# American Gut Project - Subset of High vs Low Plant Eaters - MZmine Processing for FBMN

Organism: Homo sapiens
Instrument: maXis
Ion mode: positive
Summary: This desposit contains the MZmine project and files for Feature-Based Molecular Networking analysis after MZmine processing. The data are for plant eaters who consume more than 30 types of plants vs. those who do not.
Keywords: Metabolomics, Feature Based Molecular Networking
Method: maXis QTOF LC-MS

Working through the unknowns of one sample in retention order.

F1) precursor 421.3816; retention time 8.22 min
81.069: 27 C6H9+
95.085: 37 C7H11+
109.098: 23
119.084: 25 C9H11+
121.101: 21 C9H13+
147.114: 29 C11H15+
149.131: 20 C11H17+
163.148: 31 C12H19+
187.143: 27
421.378: 100 precursor
Annotation?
Best ion formula, uncertain: C31H49+. (p = 0.53)

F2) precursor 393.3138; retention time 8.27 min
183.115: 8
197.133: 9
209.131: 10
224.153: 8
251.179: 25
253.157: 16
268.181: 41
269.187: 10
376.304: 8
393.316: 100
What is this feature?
Ranked ion formulas (unconfirmed): C28H41O+ 0.76. Under C28H41O+: peaks explained: 253.157 C18H21O+, 251.179 C19H23+, 209.131 C16H17+, 183.115 C14H15+.

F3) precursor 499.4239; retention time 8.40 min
98.983: 13
130.064: 17 C9H8N+
132.078: 23 C9H10N+
142.064: 13 C10H8N+
159.089: 60
160.074: 100 C10H10NO+
177.102: 49 C10H13N2O+
178.105: 10
481.413: 36 C32H53N2O+
499.424: 68 precursor
What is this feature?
Likely N-behenoyl-5-hydroxytryptamide, CCCCCCCCCCCCCCCCCCCCCC(=O)NCCc1c[nH]c2ccc(O)cc12 or a close isomer (C32H54N2O2, [M+H]+). Likely class: Indoles and derivatives. (p = 0.73).
Ranked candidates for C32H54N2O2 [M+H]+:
  N-behenoyl-5-hydroxytryptamide, CCCCCCCCCCCCCCCCCCCCCC(=O)NCCc1c[nH]c2ccc(O)cc12: 0.73
  none of these: 0.27

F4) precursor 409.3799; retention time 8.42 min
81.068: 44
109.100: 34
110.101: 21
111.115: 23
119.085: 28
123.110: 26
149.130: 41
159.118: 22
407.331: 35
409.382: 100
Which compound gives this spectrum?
Composition C30H49+; not identified further. This scan alone may not settle the call.

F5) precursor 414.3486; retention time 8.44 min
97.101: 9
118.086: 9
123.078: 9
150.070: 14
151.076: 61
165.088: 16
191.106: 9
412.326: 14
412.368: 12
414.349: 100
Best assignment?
By mass alone: 118.086 C5H12NO2+, 97.101 C7H13+.

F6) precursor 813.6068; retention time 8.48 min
227.200: 20 C14H27O2+
228.204: 7
283.269: 2
284.266: 4
309.278: 15 C20H37O2+
310.283: 2
654.607: 2
809.665: 4
811.562: 2
813.607: 100 precursor
Which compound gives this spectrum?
Best ion formula, uncertain: C44H86NaO11+. Another ion of the same compound would help confirm this. (p = 0.62)

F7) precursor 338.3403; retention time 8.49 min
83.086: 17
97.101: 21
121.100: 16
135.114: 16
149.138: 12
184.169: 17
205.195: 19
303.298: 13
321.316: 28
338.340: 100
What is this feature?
Composition C22H44NO+; not identified further.

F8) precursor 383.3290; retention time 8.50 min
95.084: 4 C7H11+
97.101: 3 C7H13+
107.085: 3 C8H11+
109.100: 4 C8H13+
135.115: 4 C10H15+
161.097: 8
175.110: 4 C12H15O+
247.241: 10 C18H31+
248.242: 3
383.330: 100 precursor
What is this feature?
Tentatively CC(C)CCCC(C)C1CCC2C3=CC=C4CC(=O)CCC4(C)C3CCC21C (C27H42O, [M+H]+). Likely class: Steroids and steroid derivatives. (p = 0.63).
Ranked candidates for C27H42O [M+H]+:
  CC(C)CCCC(C)C1CCC2C3=CC=C4CC(=O)CCC4(C)C3CCC21C: 0.63
  3,5-cholestadien-7-one, CC(C)CCCC(C)C1CCC2C3C(=O)C=C4C=CCCC4(C)C3CCC12C: 0.10
  none of these: 0.27
